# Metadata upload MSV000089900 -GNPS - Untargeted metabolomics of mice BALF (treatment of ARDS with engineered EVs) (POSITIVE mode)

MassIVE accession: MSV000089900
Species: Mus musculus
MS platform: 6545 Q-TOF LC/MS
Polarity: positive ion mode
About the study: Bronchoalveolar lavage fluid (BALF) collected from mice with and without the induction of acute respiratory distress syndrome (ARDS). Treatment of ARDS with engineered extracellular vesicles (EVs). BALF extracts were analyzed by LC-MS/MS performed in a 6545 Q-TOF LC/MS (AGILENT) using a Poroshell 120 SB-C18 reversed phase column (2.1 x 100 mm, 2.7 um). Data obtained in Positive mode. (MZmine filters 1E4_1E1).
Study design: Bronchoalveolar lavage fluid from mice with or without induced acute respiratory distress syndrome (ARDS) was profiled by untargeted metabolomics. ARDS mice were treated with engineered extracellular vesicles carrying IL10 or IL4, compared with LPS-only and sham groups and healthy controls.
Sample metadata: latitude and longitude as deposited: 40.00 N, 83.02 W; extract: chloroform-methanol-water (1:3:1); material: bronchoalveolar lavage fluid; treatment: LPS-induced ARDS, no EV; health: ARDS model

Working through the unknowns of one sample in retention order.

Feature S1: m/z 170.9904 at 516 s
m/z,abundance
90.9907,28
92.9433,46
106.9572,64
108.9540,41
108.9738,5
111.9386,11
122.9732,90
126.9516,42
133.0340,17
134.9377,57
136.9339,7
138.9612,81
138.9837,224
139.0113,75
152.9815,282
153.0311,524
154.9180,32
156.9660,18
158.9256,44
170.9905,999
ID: Probably not a sample metabolite as such: calcium adduct ion, CaC4H7N2OS+. Confidence 0.69.

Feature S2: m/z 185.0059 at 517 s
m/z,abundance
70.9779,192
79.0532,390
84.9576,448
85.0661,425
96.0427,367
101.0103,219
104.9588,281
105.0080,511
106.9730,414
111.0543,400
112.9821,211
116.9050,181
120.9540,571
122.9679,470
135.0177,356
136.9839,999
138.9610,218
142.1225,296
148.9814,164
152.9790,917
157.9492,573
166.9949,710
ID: Reads as inorganic or metal-containing ion. A better scan would help confirm this. Confidence 0.78.

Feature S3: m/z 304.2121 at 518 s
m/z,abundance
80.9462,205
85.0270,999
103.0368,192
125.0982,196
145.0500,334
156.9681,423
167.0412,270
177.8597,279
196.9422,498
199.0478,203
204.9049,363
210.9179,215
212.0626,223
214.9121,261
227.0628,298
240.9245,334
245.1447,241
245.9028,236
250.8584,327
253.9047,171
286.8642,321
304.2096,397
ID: Tentative composition C15H30NO5+. A better scan would help confirm this. Some main peaks are unassigned, so the spectrum may be mixed.

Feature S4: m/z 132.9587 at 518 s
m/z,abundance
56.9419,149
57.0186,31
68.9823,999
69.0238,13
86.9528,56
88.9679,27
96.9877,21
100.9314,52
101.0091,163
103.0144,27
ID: Reads as inorganic or metal-containing ion. Confidence 0.80.

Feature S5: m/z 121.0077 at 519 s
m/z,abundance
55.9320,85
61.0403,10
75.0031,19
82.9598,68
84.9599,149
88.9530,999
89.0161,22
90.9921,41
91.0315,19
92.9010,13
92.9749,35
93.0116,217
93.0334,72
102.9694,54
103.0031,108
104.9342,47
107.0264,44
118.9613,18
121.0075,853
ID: Reads as inorganic or metal-containing ion. Confidence 0.80.

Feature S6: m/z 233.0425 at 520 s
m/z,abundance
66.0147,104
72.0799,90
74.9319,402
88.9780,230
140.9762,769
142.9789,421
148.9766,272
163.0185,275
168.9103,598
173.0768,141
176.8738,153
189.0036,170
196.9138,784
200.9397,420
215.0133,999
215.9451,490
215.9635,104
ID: Ion formula C10H10NaO5+; adduct and structure open. Another ion of the same compound would help confirm this. Some main peaks are unassigned, so the spectrum may be mixed.

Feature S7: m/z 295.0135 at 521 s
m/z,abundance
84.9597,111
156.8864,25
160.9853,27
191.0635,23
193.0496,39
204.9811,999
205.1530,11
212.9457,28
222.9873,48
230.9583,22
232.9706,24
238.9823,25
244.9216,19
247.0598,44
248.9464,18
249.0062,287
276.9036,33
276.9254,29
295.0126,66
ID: Reads as inorganic or metal-containing ion. Confidence 0.80.

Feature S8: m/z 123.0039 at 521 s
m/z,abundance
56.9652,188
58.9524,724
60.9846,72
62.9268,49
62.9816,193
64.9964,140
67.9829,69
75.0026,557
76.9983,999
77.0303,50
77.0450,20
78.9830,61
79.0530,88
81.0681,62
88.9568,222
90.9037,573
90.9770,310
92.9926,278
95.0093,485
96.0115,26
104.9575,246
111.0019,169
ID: Reads as inorganic or metal-containing ion. A better scan would help confirm this. Confidence 0.77.

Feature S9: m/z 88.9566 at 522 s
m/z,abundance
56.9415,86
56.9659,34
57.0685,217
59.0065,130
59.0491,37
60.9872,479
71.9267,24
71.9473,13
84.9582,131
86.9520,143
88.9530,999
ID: Reads as inorganic or metal-containing ion. Confidence 0.80.

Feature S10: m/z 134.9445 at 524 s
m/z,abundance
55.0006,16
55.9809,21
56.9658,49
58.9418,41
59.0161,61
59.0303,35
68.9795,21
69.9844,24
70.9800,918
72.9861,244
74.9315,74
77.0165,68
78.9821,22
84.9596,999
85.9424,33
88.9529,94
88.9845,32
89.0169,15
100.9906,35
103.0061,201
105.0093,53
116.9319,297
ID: Reads as inorganic or metal-containing ion. Confidence 0.80.

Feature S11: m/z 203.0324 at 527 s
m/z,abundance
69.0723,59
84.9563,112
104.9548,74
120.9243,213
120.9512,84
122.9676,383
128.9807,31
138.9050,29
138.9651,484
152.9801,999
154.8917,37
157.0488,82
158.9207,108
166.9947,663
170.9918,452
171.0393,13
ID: Reads as inorganic or metal-containing ion. Confidence 0.80.

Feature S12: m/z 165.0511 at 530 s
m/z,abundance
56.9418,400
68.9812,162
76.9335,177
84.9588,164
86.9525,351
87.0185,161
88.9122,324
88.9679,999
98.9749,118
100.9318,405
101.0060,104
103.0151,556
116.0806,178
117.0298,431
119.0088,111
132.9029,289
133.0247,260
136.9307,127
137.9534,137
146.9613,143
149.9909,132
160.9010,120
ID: Losses from the precursor: CH4O to 133.0247, C2H6O to 119.0088.

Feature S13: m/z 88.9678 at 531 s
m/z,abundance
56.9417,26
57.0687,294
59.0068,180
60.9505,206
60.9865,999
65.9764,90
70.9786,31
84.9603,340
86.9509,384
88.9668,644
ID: Reads as inorganic or metal-containing ion. Confidence 0.80.

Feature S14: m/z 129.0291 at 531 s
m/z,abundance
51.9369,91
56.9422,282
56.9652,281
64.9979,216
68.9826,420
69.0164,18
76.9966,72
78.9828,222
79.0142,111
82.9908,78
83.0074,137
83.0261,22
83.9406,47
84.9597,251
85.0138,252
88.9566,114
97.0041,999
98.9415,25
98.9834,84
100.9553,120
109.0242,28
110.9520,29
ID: Reads as inorganic or metal-containing ion. A better scan would help confirm this. Confidence 0.68.

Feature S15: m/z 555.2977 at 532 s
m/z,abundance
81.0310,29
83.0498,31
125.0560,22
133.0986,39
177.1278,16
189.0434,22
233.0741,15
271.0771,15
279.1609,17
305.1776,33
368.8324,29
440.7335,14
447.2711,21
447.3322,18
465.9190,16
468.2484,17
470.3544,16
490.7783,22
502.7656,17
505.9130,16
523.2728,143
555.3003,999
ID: Tentative composition C23H48NaO13+. Another ion of the same compound would help confirm this. Confidence 0.65.
Annotated peaks: 555.3003: precursor; 523.2728: C22H44NaO12+; 305.1776: C18H25O4+; 279.1609: C16H23O4+; 177.1278: C12H17O+; 125.0560: C5H10NaO2+; 83.0498: C5H7O+; 81.0310: C3H6NaO+
